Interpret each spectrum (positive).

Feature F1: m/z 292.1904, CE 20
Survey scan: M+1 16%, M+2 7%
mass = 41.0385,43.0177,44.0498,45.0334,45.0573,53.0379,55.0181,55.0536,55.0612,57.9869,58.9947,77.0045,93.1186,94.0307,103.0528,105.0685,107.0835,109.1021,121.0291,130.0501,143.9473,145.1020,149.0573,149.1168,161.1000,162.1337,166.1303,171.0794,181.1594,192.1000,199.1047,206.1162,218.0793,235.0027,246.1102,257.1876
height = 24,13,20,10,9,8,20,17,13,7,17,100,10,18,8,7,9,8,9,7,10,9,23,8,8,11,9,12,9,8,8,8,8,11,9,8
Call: By mass alone: 55.0536 C4H7+, 53.0379 C4H5+, 45.0334 C2H5O+, 43.0177 C2H3O+, 41.0385 C3H5+. Formula candidates: C14H30NO3S+ (score 0.39, explains 37%). Retention 540 s.

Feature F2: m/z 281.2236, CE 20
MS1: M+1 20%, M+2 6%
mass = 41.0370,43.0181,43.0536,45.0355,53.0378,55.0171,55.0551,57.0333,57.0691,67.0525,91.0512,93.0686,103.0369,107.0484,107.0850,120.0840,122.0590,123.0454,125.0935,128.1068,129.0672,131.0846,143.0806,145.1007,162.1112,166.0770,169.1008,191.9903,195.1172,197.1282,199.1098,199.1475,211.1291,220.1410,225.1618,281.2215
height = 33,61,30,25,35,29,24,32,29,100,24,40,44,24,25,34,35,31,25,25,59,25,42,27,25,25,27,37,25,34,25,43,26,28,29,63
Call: Precursor loses C4H8 to 225.1618. By mass alone: 145.1007 C11H13+, 131.0846 C10H11+, 107.0850 C8H11+, 57.0691 C4H9+, 57.0333 C3H5O+, 55.0171 C3H3O+, 53.0378 C4H5+, 43.0536 C3H7+. Retention 549 s.

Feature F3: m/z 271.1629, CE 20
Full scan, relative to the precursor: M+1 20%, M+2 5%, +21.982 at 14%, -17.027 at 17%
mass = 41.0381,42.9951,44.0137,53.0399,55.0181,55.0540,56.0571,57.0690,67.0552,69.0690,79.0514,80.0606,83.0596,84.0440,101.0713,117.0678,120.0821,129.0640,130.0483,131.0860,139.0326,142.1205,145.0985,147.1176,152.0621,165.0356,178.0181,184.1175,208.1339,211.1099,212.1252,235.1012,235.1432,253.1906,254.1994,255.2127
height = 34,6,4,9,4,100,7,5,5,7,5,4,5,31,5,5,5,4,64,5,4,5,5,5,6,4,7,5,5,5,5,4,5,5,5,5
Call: Best ion formula, uncertain: C13H23N2O4+. Estimated probability 0.78. Retention 542 s.

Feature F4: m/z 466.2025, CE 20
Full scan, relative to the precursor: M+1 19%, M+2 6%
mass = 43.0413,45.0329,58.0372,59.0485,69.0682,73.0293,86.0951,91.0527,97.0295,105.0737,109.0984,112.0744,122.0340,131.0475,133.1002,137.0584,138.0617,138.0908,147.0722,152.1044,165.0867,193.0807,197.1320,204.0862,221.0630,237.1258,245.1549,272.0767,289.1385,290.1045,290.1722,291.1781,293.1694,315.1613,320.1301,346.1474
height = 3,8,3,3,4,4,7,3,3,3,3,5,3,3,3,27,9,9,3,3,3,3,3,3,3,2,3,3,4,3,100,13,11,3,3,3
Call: Precursor loses C6H8O6 to 290.1722. Best ion formula, uncertain: C23H32NO9+. Estimated probability 0.86. Retention 522 s.

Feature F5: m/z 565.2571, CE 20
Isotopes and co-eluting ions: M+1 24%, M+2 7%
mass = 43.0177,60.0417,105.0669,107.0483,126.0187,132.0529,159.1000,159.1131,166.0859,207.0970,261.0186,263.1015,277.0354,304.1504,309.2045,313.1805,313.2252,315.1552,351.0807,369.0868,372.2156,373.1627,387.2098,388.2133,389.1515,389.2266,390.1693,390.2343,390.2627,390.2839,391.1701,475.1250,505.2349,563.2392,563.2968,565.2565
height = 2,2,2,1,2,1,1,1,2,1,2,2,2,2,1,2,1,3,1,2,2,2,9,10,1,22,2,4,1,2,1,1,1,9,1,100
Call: Precursor loses C6H8O6 to 389.2266. Best ion formula, uncertain: C27H42NaO11+. Retention 557 s.

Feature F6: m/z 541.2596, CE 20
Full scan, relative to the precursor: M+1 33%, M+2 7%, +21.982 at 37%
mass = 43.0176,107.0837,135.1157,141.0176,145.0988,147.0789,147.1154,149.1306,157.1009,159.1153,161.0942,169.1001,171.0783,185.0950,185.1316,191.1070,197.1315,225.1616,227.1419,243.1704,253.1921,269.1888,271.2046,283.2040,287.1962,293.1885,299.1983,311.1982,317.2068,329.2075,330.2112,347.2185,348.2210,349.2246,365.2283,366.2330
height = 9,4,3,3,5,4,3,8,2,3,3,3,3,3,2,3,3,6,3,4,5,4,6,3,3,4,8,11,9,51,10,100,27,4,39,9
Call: Tentatively CC12CCC(OC3OC(C(=O)O)C(O)C(O)C3O)CC1CCC1C2C(=O)CC2(C)C1CCC2(O)C(=O)CO or a related isomer (C27H40O11, [M+H]+). Some main peaks are unassigned, so the spectrum may be mixed. Retention 553 s.

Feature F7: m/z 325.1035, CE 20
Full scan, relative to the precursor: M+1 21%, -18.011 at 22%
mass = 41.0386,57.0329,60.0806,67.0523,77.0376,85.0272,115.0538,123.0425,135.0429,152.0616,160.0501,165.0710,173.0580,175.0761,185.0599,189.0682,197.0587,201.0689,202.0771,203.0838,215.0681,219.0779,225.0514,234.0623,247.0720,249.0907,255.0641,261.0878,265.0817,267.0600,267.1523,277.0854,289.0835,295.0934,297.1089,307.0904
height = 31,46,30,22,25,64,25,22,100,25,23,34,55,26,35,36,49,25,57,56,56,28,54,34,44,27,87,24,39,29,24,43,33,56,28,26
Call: Precursor loses CO to 297.1089, CH2O to 295.0934, 2 H2O to 289.0835, CH2O2 + H2O to 261.0878. Best ion formula, uncertain: C19H17O5+. Estimated probability 0.89. Retention 555 s.
Ranked candidates for C19H18O6 [M+H-H2O]+: sesamin monocatechol, Oc1ccc(C2OCC3C(c4ccc5c(c4)OCO5)OCC23)cc1O 0.13; none of these 0.87

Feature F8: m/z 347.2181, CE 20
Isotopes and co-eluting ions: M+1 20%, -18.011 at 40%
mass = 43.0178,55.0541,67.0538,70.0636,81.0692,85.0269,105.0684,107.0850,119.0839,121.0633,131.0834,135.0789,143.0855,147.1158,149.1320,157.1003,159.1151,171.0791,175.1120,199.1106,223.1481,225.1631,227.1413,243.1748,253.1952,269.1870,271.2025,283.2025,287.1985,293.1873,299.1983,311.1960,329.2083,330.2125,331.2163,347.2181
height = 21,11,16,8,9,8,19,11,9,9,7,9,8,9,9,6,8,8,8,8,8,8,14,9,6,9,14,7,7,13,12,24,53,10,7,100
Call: Precursor loses H2O to 329.2083, 3 H2O to 293.1873, C2H4O2 to 287.1985, CH2O2 + H2O to 283.2025. By mass alone: 159.1151 C12H15+, 147.1158 C11H15+, 107.0850 C8H11+, 81.0692 C6H9+, 67.0538 C5H7+, 55.0541 C4H7+, 43.0178 C2H3O+. Retention 531 s.

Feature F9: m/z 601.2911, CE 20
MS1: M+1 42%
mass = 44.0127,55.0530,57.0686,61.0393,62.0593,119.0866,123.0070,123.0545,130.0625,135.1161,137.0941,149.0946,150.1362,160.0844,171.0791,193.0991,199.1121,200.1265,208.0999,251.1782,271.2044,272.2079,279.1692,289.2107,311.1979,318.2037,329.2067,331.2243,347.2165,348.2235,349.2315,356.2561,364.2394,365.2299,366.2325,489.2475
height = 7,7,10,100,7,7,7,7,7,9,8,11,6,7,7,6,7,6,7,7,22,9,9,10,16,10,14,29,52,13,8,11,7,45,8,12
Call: By mass alone: 149.0946 C10H13O+, 135.1161 C10H15+, 123.0545 C6H7N2O+, 62.0593 C2H8NO+. Retention 536 s.

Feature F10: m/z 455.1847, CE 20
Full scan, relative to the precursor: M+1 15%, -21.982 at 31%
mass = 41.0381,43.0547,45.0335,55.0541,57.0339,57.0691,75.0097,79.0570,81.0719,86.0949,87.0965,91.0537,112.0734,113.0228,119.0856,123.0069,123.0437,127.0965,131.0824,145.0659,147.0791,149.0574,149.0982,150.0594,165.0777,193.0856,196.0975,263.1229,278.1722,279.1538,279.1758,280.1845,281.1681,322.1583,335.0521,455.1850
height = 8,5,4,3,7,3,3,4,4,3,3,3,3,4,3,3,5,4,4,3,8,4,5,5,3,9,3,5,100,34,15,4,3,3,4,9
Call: Precursor loses C6H8O6 to 279.1538. By mass alone: 41.0381 C3H5+. Retention 540 s.

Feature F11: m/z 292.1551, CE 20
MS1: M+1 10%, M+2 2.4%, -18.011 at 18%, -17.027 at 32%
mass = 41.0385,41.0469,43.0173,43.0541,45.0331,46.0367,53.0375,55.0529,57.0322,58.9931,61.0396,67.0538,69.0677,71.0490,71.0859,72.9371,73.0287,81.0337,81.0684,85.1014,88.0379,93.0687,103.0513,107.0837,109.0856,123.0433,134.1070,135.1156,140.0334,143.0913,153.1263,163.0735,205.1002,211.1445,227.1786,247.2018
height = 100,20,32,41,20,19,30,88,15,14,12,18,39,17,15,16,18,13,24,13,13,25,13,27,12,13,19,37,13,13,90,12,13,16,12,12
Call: By mass alone: 153.1263 C10H17O+, 135.1156 C10H15+, 93.0687 C7H9+, 67.0538 C5H7+, 45.0331 C2H5O+, 43.0541 C3H7+, 43.0173 C2H3O+, 41.0385 C3H5+. Retention 549 s.

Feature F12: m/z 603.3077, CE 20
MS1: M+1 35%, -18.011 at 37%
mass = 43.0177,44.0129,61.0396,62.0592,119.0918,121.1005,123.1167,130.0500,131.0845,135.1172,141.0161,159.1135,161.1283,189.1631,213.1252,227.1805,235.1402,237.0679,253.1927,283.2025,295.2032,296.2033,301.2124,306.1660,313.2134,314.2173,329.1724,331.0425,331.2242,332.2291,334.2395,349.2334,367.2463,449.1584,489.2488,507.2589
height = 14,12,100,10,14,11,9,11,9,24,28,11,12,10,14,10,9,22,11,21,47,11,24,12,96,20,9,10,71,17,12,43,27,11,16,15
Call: By mass alone: 131.0845 C10H11+, 121.1005 C9H13+, 62.0592 C2H8NO+, 43.0177 C2H3O+. Retention 523 s.

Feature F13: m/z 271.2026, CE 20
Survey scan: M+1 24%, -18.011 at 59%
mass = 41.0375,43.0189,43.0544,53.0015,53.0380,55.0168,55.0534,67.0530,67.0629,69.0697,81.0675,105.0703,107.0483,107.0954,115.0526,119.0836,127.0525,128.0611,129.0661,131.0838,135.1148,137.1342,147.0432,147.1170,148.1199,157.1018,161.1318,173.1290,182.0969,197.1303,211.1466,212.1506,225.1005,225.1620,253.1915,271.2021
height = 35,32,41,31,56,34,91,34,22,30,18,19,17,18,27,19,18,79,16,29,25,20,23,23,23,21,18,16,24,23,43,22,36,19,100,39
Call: Precursor loses C2H6O to 225.1620. Ion C19H27O+, likely [M+H]+ of C19H26O; structure open. This scan alone may not settle the call. Estimated probability 0.76. Retention 561 s.
Ranked candidates for C19H26O [M+H]+: CC12CCC3C(C=CC4=CCCCC43C)C1CCC2=O 0.12; CC1=CC2=CCC3C(CCC4(C)C(=O)CCC34)C2CC1 0.04; none of these 0.84

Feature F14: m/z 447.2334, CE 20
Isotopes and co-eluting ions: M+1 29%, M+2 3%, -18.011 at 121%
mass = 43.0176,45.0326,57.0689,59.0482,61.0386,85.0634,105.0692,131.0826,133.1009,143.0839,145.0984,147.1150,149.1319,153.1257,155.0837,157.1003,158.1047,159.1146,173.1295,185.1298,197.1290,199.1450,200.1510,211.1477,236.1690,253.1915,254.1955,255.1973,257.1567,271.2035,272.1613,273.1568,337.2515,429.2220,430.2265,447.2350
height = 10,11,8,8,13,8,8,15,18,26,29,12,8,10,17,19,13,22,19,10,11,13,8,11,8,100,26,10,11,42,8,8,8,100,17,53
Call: Precursor loses C6H8O6 to 271.2035. Ion formula C25H35O7+; adduct and structure open. Retention 562 s.

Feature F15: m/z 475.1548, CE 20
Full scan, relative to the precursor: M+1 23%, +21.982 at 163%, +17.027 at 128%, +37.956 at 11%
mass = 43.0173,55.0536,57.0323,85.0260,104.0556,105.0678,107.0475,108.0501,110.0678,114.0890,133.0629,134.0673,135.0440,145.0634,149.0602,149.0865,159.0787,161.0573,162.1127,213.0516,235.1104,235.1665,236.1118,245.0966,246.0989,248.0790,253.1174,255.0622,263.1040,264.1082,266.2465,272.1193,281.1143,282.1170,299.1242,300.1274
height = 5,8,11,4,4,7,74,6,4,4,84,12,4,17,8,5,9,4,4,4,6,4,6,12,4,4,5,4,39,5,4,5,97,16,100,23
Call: Precursor loses C6H8O6 to 299.1242. By mass alone: 55.0536 C4H7+. Retention 530 s.

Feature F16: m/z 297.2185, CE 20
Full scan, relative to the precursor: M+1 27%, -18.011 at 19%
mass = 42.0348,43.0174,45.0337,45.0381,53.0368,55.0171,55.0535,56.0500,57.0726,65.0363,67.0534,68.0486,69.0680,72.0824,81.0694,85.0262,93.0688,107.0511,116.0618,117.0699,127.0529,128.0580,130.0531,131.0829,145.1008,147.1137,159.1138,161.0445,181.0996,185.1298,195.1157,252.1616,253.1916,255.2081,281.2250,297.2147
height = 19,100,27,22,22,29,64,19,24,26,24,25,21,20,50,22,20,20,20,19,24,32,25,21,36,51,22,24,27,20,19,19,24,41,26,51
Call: Precursor loses C2H2O to 255.2081, C2H7N to 252.1616. By mass alone: 127.0529 C10H7+, 81.0694 C6H9+, 68.0486 C4H6N+, 67.0534 C5H7+, 55.0535 C4H7+, 55.0171 C3H3O+, 45.0337 C2H5O+, 43.0174 C2H3O+. Retention 547 s.

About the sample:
Organism: Homo sapiens
Acquired on: Bruker TIMS tof MS
Extract: FASP residue (concentrate)
Material: urine
Sample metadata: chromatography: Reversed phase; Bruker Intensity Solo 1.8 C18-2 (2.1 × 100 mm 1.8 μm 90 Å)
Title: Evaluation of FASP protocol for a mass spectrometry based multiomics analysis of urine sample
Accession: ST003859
